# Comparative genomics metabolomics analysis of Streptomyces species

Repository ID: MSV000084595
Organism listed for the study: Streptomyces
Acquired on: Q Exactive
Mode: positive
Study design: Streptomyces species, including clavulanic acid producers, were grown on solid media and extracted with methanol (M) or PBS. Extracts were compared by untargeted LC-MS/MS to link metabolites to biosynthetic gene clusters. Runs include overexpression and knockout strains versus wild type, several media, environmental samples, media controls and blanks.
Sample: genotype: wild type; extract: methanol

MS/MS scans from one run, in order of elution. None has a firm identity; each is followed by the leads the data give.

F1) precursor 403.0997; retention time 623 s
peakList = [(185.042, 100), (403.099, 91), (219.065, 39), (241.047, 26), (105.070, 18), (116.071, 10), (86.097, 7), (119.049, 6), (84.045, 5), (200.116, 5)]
Mass differences fit C6H10O5 to 241.047. Tentative formulas, best first: C16H23N2O6S2+, score 0.57. Top candidate: [M+H]+ of C16H22N2O6S2. Assuming C16H23N2O6S2+: assigned ions: 241.047 C10H13N2OS2+, 219.065 C12H11O4+, 119.049 C8H7O+, 116.071 C5H10NO2+, 105.070 C8H9+, 86.097 C5H12N+, 84.045 C4H6NO+. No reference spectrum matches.

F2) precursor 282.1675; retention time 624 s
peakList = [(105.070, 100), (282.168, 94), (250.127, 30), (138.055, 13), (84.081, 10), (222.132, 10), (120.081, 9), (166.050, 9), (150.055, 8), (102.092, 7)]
Low-mass fragments fit 102.092 C5H12NO+, 84.081 C5H10N+. No formula scored well. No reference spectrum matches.

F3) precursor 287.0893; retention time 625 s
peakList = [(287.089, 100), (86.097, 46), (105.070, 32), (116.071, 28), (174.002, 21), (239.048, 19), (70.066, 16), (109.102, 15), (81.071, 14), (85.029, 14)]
Low-mass fragments fit 116.071 C5H10NO2+, 109.102 C8H13+, 105.070 C8H9+, 86.097 C5H12N+, 85.029 C4H5O2+, 81.071 C6H9+. Often a marker: 86.097 (leucine or isoleucine immonium); isomers are possible. Tentative formulas, best first: C12H19N2O2S2+, score 0.25. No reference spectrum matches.
